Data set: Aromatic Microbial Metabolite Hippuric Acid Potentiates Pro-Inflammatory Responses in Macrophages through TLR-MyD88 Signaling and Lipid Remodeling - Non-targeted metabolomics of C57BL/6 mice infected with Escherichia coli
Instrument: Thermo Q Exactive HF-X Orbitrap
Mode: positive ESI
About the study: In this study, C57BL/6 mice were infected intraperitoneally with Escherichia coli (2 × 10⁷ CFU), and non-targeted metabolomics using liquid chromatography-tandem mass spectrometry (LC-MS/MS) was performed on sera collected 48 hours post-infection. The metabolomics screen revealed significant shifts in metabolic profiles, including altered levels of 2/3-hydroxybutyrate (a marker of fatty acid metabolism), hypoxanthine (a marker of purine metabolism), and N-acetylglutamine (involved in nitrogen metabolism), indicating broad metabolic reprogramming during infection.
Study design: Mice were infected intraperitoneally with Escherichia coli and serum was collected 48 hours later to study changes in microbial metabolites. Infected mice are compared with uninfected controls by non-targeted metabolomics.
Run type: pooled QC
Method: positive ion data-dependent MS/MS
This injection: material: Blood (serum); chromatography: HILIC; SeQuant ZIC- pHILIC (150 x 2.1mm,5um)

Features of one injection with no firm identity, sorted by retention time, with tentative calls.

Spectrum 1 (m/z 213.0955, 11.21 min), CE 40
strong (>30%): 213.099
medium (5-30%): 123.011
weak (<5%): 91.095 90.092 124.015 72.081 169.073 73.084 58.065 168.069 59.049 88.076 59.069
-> Low-mass fragments fit 90.092 C4H12NO+, 88.076 C4H10NO+, 59.049 C3H7O+, 58.065 C3H8N+. The spectrum may be mixed.

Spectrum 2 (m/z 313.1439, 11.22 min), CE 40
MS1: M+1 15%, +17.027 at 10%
strong (>30%): 91.055 [C7H7+] 149.024 [C8H5O3+]
medium (5-30%): 193.134
weak (<5%): 165.139 105.045 56.050 148.113 205.087 65.039 295.167 121.029 251.027
-> [M+H]+ of C19H20O4; probably Benzyl butyl phthalate, CCCCOC(=O)c1ccccc1C(=O)OCc1ccccc1 or a near isomer. Likely class: Benzene and substituted derivatives.
Chance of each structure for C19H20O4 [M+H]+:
  Benzyl butyl phthalate, CCCCOC(=O)c1ccccc1C(=O)OCc1ccccc1, p=86%
  not listed, p=14%

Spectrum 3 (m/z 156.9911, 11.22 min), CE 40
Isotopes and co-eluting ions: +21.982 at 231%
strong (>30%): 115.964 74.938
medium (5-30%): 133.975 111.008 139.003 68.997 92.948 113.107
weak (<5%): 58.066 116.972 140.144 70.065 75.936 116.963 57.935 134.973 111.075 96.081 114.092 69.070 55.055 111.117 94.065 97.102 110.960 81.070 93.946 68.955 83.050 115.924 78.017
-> Likely inorganic or metal-containing ion. This scan alone may not settle the call.

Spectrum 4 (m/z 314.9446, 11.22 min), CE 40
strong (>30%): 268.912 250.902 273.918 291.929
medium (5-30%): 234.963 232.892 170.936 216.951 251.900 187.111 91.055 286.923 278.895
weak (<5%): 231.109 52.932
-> Likely inorganic or metal-containing ion.

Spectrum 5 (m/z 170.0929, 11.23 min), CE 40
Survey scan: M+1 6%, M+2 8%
strong (>30%): 124.087 [C6H10N3+]
medium (5-30%): 170.093 [C7H12N3O2+ precursor] 109.076 [C6H9N2+] 83.061 [C4H7N2+ from *c1cn(C)cn1] 125.108
weak (<5%): 96.068 97.076 125.071 128.960 68.050 116.972
-> Likely 1-Methyl-L-histidine, Cn1cnc(CC(N)C(=O)O)c1 (C7H11N3O2, [M+H]+). Likely class: Carboxylic acids and derivatives.
Chance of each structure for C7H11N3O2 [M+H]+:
  1-Methyl-L-histidine, Cn1cnc(CC(N)C(=O)O)c1, p=79%
  3-methylhistidine, Cn1cncc1CC(N)C(=O)O, p=4%
  not listed, p=17%

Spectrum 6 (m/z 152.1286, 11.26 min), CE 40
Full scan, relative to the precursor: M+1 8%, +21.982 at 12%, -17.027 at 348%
strong (>30%): 73.065 [C4H9O+] 89.060 [C4H9O2+]
medium (5-30%): 135.102 [C6H15O3+] 59.050 [C3H7O+] 111.008 68.998 117.091 [C6H13O2+] 90.064
weak (<5%): 124.087 107.049 85.009
-> [M+NH4]+ of C6H14O3; a weak lead is 2-(2-Ethoxyethoxy)ethanol, CCOCCOCCO or something close to it. Likely class: Organooxygen compounds.
Chance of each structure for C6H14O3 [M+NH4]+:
  2-(2-Ethoxyethoxy)ethanol, CCOCCOCCO, p=47%
  not listed, p=53%

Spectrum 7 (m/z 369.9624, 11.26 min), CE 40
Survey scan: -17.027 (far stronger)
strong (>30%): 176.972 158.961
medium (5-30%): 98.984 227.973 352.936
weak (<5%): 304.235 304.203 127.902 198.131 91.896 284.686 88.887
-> Likely inorganic or metal-containing ion.

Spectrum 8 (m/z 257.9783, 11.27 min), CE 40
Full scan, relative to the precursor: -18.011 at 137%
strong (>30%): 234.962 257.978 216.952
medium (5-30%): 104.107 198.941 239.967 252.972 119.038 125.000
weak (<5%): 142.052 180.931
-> Likely inorganic or metal-containing ion.

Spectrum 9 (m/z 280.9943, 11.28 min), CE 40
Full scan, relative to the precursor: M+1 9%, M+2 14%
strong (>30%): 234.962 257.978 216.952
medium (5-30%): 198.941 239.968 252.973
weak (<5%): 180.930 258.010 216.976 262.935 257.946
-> Likely inorganic or metal-containing ion.

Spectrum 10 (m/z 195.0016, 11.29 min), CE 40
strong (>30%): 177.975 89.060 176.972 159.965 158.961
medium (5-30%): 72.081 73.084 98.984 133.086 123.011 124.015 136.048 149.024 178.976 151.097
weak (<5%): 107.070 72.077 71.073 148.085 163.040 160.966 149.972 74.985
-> Composition CH10NO6P2+; not identified further. The selected precursor is its M+1 isotope peak. The spectrum may be mixed.

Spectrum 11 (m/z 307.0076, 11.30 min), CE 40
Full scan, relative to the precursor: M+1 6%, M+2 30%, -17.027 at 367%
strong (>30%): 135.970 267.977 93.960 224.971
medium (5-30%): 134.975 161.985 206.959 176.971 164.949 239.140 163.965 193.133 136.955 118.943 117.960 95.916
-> Likely inorganic or metal-containing ion.

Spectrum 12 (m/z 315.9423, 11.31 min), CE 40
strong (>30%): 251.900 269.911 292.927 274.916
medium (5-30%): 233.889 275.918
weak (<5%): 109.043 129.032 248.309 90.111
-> Likely inorganic or metal-containing ion.

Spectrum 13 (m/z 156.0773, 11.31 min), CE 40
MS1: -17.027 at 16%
strong (>30%): 110.072 [C5H8N3+]
medium (5-30%): 156.078 [C6H10N3O2+ precursor] 115.964 74.938 111.008 95.061 [C5H7N2+] 139.002 132.979 83.060 [C4H7N2+] 58.065 [C3H8N+] 133.975
weak (<5%): 68.997 [C3HO2+] 111.081 115.123 93.045 115.955 98.097 69.070 82.053 113.046 72.081 83.086 150.991 95.085 139.075 110.104 73.953 52.989 61.990
-> [M+H]+ of C6H9N3O2; best candidate, uncertain: histidine, NC(Cc1c[nH]cn1)C(=O)O. This spectrum alone may not be enough to confirm it.
Chance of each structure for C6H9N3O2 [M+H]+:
  histidine, NC(Cc1c[nH]cn1)C(=O)O, p=61%
  not listed, p=39%

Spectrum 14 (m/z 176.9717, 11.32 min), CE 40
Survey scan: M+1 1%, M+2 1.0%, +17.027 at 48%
strong (>30%): 158.961 [CH5O5P2+] 176.972 [CH7O6P2+ precursor]
medium (5-30%): 98.984
weak (<5%): 97.005 78.995 140.951
-> [M+H]+ of CH6O6P2; best candidate, uncertain: Medronic acid, O=P(O)(O)CP(=O)(O)O. Likely class: Organic phosphonic acids and derivatives.
Chance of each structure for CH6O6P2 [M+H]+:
  Medronic acid, O=P(O)(O)CP(=O)(O)O, p=54%
  not listed, p=46%

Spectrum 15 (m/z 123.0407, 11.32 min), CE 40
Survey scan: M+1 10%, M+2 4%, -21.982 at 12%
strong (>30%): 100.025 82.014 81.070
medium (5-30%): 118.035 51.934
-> Probably not a sample metabolite as such: magnesium adduct ion, MgC4H7N2O+. This scan alone may not settle the call.

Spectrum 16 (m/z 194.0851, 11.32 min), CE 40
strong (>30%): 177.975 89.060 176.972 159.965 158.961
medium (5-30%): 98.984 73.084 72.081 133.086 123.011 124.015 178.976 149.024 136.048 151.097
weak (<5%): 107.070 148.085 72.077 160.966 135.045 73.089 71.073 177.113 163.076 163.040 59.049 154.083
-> Composition C7H16NO3S+; not identified further. This ion alone may not settle the call. Some main peaks are unassigned, so the spectrum may be mixed. The spectrum may be mixed.
